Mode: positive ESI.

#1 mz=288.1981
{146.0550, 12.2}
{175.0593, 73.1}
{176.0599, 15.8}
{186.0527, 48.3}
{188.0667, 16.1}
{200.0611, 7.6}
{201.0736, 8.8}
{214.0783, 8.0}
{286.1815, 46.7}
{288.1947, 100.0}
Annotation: Ion formula probably C18H26NO2+. A better scan would help confirm this. Observed at 6.1 min.

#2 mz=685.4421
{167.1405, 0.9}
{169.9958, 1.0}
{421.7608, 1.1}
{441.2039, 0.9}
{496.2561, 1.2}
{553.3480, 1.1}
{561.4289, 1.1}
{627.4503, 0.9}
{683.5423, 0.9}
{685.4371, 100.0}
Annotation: Ion formula probably C42H63NaO4P+. Another ion of the same compound would help confirm this. Observed at 6.9 min.

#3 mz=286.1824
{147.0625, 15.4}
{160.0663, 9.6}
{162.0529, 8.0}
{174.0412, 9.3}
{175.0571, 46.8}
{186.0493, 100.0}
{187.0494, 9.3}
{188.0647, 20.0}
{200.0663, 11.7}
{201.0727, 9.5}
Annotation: Ion formula probably C18H24NO2+. Some main peaks are unassigned, so the spectrum may be mixed. Observed at 6.6 min.

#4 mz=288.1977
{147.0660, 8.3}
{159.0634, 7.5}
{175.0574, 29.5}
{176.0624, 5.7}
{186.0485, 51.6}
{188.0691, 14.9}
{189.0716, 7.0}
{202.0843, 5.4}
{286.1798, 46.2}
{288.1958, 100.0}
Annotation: Ion formula probably C18H26NO2+. Observed at 5.7 min.

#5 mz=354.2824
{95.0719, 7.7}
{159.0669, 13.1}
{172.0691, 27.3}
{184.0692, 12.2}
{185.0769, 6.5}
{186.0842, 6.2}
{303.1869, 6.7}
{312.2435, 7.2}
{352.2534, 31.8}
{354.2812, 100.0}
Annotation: Ion formula probably C24H36NO+. A better scan would help confirm this. Observed at 5.7 min.

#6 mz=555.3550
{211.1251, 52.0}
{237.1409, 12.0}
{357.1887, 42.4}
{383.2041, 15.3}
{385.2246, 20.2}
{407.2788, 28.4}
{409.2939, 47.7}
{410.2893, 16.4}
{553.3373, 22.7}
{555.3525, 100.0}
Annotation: The ion is C28H52NaO9+. Likely class: Fatty Acyls. Observed at 5.7 min.
Peak formulas, by exact mass: m/z 383.2041 C18H32NaO7+; m/z 385.2246 C20H33O7+; m/z 407.2788 C22H40NaO5+; m/z 555.3525 C28H52NaO9+ (precursor)

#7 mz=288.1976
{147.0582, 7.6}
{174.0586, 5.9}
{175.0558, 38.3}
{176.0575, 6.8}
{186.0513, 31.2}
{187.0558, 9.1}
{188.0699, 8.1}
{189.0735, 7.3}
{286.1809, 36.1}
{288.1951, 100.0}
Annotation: Ion formula probably C18H26NO2+. A better scan would help confirm this. Observed at 6.1 min.

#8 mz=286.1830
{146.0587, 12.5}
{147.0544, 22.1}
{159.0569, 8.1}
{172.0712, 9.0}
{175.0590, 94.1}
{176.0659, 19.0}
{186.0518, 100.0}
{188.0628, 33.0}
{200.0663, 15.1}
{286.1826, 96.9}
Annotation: Ion formula probably C18H24NO2+. A better scan would help confirm this. Some main peaks are unassigned, so the spectrum may be mixed. Observed at 5.9 min.

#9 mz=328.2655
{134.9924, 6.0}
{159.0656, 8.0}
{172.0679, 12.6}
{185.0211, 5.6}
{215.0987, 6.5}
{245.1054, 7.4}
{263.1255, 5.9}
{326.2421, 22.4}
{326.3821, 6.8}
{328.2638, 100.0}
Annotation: Ion formula probably C22H34NO+. A better scan would help confirm this. Observed at 5.7 min.

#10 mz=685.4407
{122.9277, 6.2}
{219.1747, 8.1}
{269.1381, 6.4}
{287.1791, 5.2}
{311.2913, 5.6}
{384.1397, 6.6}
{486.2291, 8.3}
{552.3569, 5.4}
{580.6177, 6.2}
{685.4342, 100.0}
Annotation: Ion formula probably C42H63NaO4P+. Another ion of the same compound would help confirm this. Observed at 6.8 min.

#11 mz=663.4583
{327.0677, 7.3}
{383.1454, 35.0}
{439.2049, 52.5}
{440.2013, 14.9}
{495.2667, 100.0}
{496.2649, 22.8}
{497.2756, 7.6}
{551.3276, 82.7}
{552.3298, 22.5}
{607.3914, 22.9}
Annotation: Tentatively Tris(2,4-di-tert-butylphenyl)phosphate, CC(C)(C)c1ccc(OP(=O)(Oc2ccc(C(C)(C)C)cc2C(C)(C)C)Oc2ccc(C(C)(C)C)cc2C(C)(C)C)c(C(C)(C)C)c1 (C42H63O4P, [M+H]+). Likely class: Organic phosphoric acids and derivatives. Observed at 6.9 min.
Chance of each structure for C42H63O4P [M+H]+: Tris(2,4-di-tert-butylphenyl)phosphate, CC(C)(C)c1ccc(OP(=O)(Oc2ccc(C(C)(C)C)cc2C(C)(C)C)Oc2ccc(C(C)(C)C)cc2C(C)(C)C)c(C(C)(C)C)c1 (63%); something else (37%)
Peak formulas, by exact mass: m/z 439.2049 C26H32O4P+; m/z 495.2667 C30H40O4P+; m/z 497.2756 C30H42O4P+; m/z 551.3276 C34H48O4P+; m/z 607.3914 C38H56O4P+ (C4H8 lost)

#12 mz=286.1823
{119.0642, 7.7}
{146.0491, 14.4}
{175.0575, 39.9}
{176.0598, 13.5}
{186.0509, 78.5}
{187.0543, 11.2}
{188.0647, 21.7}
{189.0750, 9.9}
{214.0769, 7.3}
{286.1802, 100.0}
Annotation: Ion formula probably C18H24NO2+. A better scan would help confirm this. Some main peaks are unassigned, so the spectrum may be mixed. Observed at 6.8 min.

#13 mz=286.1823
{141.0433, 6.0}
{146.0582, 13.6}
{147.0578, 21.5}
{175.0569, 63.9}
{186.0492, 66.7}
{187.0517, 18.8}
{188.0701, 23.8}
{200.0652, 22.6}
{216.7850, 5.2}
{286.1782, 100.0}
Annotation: Ion formula probably C18H24NO2+. Some main peaks are unassigned, so the spectrum may be mixed. Observed at 6.7 min.

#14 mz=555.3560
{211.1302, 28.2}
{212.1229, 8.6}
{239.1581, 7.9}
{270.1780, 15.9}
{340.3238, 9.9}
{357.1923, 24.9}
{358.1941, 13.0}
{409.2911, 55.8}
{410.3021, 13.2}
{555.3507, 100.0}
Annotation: [M+Na]+ of C28H52O9; a weak lead is CCCCCCCCCC(CC(=O)O)OC(=O)CC(CCCCCCC)OC1OC(C)C(O)C(O)C1O or something close to it. A better scan would help confirm this. Observed at 5.9 min.
Chance of each structure for C28H52O9 [M+Na]+: CCCCCCCCCC(CC(=O)O)OC(=O)CC(CCCCCCC)OC1OC(C)C(O)C(O)C1O (34%); CCCCCCCCCC(CC(=O)OC(CCCCCCC)CC(=O)O)OC1OC(C)C(O)C(O)C1O (11%); something else (55%)
Peak formulas, by exact mass: m/z 211.1302 C10H20NaO3+; m/z 409.2911 C22H42NaO5+; m/z 555.3507 C28H52NaO9+ (precursor)

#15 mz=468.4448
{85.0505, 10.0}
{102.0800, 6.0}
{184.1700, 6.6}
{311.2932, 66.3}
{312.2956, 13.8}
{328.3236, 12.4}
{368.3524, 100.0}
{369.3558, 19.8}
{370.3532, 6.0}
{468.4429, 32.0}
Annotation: [M+H]+ of C29H57NO3; a weak lead is CCCCCCCCCCCCCCCCCC(=O)OCCN1C(C)(C)CC(O)CC1(C)C or something close to it. Likely class: Fatty Acyls. Observed at 6.2 min.
Chance of each structure for C29H57NO3 [M+H]+: CCCCCCCCCCCCCCCCCC(=O)OCCN1C(C)(C)CC(O)CC1(C)C (60%); something else (40%)
Peak formulas, by exact mass: m/z 184.1700 C11H22NO+; m/z 311.2932 C20H39O2+; m/z 328.3236 C20H42NO2+; m/z 368.3524 C23H46NO2+; m/z 468.4429 C29H58NO3+ (precursor)

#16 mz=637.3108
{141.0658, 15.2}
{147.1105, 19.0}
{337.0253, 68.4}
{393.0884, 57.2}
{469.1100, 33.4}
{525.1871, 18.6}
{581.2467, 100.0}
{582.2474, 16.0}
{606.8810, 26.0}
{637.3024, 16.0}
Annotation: Ion C33H51O8P2+, likely [M+H]+ of C33H50O8P2; structure open. A better scan would help confirm this. Observed at 6.2 min.
Chance of each structure for C33H50O8P2 [M+H]+: CC(C)(C)c1ccc(OP2(=O)OCC3(CO2)COP(=O)(Oc2ccc(C(C)(C)C)cc2C(C)(C)C)OC3)c(C(C)(C)C)c1 (35%); something else (65%)
Peak formulas, by exact mass: m/z 141.0658 C4H14O3P+; m/z 393.0884 C15H23O8P2+; m/z 581.2467 C29H43O8P2+ (C4H8 lost); m/z 637.3024 C33H51O8P2+ (precursor)

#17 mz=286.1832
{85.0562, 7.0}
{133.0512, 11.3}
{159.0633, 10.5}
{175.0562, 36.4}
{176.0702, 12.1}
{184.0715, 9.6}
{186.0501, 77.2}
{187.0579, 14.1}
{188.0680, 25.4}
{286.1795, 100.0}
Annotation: Ion formula probably C18H24NO2+. A better scan would help confirm this. Some main peaks are unassigned, so the spectrum may be mixed. Observed at 6.4 min.

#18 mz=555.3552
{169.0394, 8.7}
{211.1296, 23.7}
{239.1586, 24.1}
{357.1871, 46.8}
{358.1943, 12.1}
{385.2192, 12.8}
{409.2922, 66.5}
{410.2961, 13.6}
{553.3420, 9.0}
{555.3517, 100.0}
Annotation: [M+Na]+ of C28H52O9; a weak lead is CCCCCCCCCC(CC(=O)O)OC(=O)CC(CCCCCCC)OC1OC(C)C(O)C(O)C1O or something close to it. Likely class: Fatty Acyls. Observed at 5.7 min.
Chance of each structure for C28H52O9 [M+Na]+: CCCCCCCCCC(CC(=O)O)OC(=O)CC(CCCCCCC)OC1OC(C)C(O)C(O)C1O (40%); CCCCCCCCCC(CC(=O)OC(CCCCCCC)CC(=O)O)OC1OC(C)C(O)C(O)C1O (15%); something else (45%)
Peak formulas, by exact mass: m/z 211.1296 C10H20NaO3+; m/z 409.2922 C22H42NaO5+; m/z 555.3517 C28H52NaO9+ (precursor)

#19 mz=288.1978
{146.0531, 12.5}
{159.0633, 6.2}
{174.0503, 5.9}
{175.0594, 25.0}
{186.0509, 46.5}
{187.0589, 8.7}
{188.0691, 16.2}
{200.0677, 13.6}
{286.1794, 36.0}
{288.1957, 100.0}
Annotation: Ion formula probably C18H26NO2+. A better scan would help confirm this. Observed at 5.8 min.

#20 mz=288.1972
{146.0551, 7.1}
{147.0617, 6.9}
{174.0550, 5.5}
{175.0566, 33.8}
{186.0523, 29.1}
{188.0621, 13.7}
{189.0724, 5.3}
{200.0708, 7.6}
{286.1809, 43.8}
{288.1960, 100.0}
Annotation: Ion formula probably C18H26NO2+. A better scan would help confirm this. Observed at 5.8 min.

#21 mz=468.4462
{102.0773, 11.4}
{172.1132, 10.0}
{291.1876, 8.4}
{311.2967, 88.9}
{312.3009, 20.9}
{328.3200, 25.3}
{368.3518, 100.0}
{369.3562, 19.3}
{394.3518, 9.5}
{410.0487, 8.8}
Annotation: [M+H]+ of C29H57NO3; a weak lead is CCCCCCCCCCCCCCCCCC(=O)OCCN1C(C)(C)CC(O)CC1(C)C or something close to it. Likely class: Fatty Acyls. A better scan would help confirm this. Observed at 6.1 min.
Chance of each structure for C29H57NO3 [M+H]+: CCCCCCCCCCCCCCCCCC(=O)OCCN1C(C)(C)CC(O)CC1(C)C (65%); something else (35%)
Peak formulas, by exact mass: m/z 311.2967 C20H39O2+; m/z 328.3200 C20H42NO2+; m/z 368.3518 C23H46NO2+

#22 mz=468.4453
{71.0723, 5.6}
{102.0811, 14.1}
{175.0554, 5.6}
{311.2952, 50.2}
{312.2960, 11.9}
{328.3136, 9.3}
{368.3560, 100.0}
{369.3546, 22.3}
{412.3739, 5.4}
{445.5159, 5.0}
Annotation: [M+H]+ of C29H57NO3; a weak lead is CCCCCCCCCCCCCCCCCC(=O)OCCN1C(C)(C)CC(O)CC1(C)C or something close to it. Observed at 6.2 min.
Chance of each structure for C29H57NO3 [M+H]+: CCCCCCCCCCCCCCCCCC(=O)OCCN1C(C)(C)CC(O)CC1(C)C (58%); something else (42%)
Peak formulas, by exact mass: m/z 311.2952 C20H39O2+; m/z 368.3560 C23H46NO2+; m/z 369.3546 C27H45+ (C2H13NO3 lost); m/z 412.3739 C25H50NO3+ (C4H8 lost)

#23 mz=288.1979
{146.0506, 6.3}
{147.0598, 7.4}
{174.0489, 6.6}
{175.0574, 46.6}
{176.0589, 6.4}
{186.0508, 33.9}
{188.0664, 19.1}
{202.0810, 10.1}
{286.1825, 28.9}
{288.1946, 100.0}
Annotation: Ion formula probably C18H26NO2+. A better scan would help confirm this. Observed at 5.9 min.

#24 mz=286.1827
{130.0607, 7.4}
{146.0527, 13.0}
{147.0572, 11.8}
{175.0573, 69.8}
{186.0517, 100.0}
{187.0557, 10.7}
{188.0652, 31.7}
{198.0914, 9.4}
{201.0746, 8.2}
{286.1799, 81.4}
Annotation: Probably not a sample metabolite as such: calcium adduct ion, CaC15H29NNa+. Observed at 6.6 min.

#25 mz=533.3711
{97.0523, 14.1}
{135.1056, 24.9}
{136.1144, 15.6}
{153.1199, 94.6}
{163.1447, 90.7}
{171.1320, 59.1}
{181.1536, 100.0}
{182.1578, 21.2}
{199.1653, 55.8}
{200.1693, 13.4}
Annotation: Ion formula probably C28H53O9+. A better scan would help confirm this. Some main peaks are unassigned, so the spectrum may be mixed. Observed at 5.7 min.

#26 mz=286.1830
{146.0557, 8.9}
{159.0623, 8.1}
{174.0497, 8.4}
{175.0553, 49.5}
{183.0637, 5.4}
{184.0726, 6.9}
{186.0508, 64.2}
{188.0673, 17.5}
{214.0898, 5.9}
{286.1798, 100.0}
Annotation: Ion formula probably C18H24NO2+. A better scan would help confirm this. Some main peaks are unassigned, so the spectrum may be mixed. Observed at 5.6 min.

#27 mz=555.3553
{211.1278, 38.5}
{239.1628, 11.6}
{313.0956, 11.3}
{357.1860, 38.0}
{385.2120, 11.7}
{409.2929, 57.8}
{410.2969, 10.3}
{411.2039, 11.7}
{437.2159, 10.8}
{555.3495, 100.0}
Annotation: The ion is C28H52NaO9+. A better scan would help confirm this. Observed at 5.7 min.

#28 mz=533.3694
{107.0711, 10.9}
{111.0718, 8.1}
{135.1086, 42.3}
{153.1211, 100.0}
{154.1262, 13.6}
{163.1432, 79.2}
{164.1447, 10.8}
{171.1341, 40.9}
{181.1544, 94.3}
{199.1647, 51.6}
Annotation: The ion is C28H53O9+. A better scan would help confirm this. Some main peaks are unassigned, so the spectrum may be mixed. Observed at 5.8 min.

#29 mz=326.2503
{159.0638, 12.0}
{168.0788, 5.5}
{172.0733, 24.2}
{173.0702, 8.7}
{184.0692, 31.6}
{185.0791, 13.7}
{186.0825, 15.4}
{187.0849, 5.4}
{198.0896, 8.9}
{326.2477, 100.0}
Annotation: Ion formula probably C22H32NO+. A better scan would help confirm this. Observed at 5.7 min.

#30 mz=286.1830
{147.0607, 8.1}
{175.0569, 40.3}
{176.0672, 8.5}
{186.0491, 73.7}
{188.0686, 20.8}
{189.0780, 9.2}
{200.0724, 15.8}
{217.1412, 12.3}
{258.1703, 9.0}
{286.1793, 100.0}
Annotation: Ion formula probably C18H24NO2+. A better scan would help confirm this. Observed at 6.3 min.

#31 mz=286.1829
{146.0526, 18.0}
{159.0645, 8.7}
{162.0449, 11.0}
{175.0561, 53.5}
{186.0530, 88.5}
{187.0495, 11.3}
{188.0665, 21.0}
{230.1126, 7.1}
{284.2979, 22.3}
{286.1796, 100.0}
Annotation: Ion formula probably C18H24NO2+. A better scan would help confirm this. Observed at 6.6 min.

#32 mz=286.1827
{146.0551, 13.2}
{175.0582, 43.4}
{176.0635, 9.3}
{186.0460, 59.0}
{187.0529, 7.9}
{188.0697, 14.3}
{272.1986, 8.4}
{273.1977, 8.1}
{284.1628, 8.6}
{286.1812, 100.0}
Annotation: Ion formula probably C18H24NO2+. A better scan would help confirm this. Some main peaks are unassigned, so the spectrum may be mixed. Observed at 6.3 min.

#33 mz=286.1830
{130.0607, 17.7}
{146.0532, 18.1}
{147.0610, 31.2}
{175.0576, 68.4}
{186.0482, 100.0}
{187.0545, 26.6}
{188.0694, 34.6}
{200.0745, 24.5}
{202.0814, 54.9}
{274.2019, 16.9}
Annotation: Ion formula probably C18H24NO2+. A better scan would help confirm this. Some main peaks are unassigned, so the spectrum may be mixed. Observed at 6.3 min.

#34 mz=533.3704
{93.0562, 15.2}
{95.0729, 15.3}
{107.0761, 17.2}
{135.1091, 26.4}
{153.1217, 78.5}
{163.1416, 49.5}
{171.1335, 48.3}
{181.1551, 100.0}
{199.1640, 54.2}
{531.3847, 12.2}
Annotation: Ion formula probably C28H53O9+. A better scan would help confirm this. Some main peaks are unassigned, so the spectrum may be mixed. Observed at 5.8 min.

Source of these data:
Organism: Pseudomonas aeruginosa
Instrument: microTOF LC
Run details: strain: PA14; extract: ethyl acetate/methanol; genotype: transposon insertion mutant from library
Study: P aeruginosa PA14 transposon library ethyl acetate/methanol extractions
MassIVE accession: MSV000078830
